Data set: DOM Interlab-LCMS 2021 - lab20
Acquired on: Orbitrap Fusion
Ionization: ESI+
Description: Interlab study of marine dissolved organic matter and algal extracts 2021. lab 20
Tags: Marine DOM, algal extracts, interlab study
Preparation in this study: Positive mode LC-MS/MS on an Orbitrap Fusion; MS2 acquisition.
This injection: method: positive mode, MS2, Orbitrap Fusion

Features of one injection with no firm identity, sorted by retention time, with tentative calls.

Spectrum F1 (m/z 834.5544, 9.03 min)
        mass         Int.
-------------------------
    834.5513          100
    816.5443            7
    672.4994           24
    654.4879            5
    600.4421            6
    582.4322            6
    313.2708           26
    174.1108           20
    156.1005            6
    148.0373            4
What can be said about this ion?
Neutral losses: H2O to 816.5443. Small ions: 174.1108 C8H16NO3+, 156.1005 C8H14NO2+.

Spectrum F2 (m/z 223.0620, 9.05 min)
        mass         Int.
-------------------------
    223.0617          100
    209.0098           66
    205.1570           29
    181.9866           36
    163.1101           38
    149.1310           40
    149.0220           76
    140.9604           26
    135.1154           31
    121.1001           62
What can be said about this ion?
No confident match or formula.

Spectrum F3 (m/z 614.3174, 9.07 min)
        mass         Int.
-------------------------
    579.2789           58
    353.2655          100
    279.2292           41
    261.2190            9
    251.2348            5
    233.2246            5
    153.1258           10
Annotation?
Ion formula probably C27H52NO12S+. Estimated probability 0.53.
Peak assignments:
- 579.2789: C27H47O11S+
- 353.2655: C21H37O4+
- 279.2292: C18H31O2+
- 261.2190: C18H29O+
- 251.2348: C17H31O+
- 233.2246: C17H29+
- 153.1258: C10H17O+

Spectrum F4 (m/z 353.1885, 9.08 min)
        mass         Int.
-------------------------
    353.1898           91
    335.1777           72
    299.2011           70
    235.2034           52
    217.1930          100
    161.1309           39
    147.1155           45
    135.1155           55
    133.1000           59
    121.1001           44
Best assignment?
Neutral losses: H2O to 335.1777. Small ions: 161.1309 C12H17+, 147.1155 C11H15+, 135.1155 C10H15+, 133.1000 C10H13+, 121.1001 C9H13+.

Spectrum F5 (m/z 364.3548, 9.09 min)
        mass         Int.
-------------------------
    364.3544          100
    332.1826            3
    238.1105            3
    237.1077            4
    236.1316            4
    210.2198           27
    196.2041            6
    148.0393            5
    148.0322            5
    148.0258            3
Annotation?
Formula candidates: C24H46NO+, score 0.16.

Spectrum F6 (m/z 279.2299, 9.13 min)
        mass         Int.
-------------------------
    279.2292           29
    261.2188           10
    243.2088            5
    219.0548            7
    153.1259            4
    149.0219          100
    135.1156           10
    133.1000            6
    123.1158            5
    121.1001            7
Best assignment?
Likely formula C18H30O2 ([M+H]+, ion C18H31O2+). Much of the strong signal is not assigned to this ion.

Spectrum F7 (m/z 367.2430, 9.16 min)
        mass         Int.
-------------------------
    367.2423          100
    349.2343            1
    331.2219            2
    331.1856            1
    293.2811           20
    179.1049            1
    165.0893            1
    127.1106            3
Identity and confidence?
Ion formula C19H36NaO5+; adduct and structure open. Another ion of the same compound would help confirm this.

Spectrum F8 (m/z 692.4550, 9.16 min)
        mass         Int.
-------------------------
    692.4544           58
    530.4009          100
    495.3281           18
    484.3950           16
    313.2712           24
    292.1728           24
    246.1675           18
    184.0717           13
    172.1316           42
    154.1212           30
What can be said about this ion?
Small ions: 172.1316 C9H18NO2+, 154.1212 C9H16NO+.

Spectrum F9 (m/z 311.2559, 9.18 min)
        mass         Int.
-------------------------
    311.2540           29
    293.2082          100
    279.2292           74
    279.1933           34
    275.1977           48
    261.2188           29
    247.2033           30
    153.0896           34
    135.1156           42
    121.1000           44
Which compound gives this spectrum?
Ion formula C19H35O3+; adduct and structure open. Class: Fatty Acyls. Estimated probability 0.95.
Peak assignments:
- 311.2540: C19H35O3+ precursor
- 279.2292: C18H31O2+
- 261.2188: C18H29O+
- 247.2033: C17H27O+
- 153.0896: C9H13O2+
- 135.1156: C10H15+
- 121.1000: C9H13+

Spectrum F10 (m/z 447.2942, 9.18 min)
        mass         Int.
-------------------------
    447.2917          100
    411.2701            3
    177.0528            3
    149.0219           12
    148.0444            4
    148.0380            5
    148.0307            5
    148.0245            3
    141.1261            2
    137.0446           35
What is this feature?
Small ions: 141.1261 C9H17O+, 137.0446 C5H5N4O+.

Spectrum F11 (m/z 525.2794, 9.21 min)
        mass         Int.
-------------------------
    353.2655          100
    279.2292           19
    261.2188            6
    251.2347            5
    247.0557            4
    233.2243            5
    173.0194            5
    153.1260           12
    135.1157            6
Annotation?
Formula candidates: C24H46O10P+, score 0.59. Top candidate: [M+H]+ of C24H45O10P. If C24H46O10P+: main product ions: 353.2655 C21H37O4+, 279.2292 C18H31O2+, 261.2188 C18H29O+, 251.2347 C17H31O+, 247.0557 C6H16O8P+, 233.2243 C17H29+, 173.0194 C3H10O6P+, 153.1260 C10H17O+, 135.1157 C10H15+.

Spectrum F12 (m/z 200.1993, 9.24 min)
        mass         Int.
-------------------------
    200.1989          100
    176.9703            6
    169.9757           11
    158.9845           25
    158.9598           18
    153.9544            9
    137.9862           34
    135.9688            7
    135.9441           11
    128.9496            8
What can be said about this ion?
Ion formula probably C12H26NO+. This spectrum alone may not be enough to confirm it.

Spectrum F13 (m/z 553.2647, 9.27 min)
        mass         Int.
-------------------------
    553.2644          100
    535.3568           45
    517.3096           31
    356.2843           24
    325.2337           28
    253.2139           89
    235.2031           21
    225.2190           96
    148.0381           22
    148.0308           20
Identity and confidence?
No confident match or formula.

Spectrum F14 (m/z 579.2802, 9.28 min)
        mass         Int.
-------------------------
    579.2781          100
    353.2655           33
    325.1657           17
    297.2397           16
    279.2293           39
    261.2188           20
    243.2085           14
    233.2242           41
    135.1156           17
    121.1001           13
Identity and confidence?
Small ions: 135.1156 C10H15+, 121.1001 C9H13+. Formula candidates: C28H43N4O7S+, score 0.32.

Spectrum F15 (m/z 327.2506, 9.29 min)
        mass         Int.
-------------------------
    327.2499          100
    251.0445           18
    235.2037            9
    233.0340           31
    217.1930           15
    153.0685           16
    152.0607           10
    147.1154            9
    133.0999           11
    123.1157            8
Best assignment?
Ion formula probably C19H35O4+. Another ion of the same compound would help confirm this. Estimated probability 0.84.
Peak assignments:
- 327.2499: C19H35O4+ precursor
- 235.2037: C16H27O+
- 217.1930: C16H25+
- 147.1154: C11H15+
- 133.0999: C10H13+
- 123.1157: C9H15+
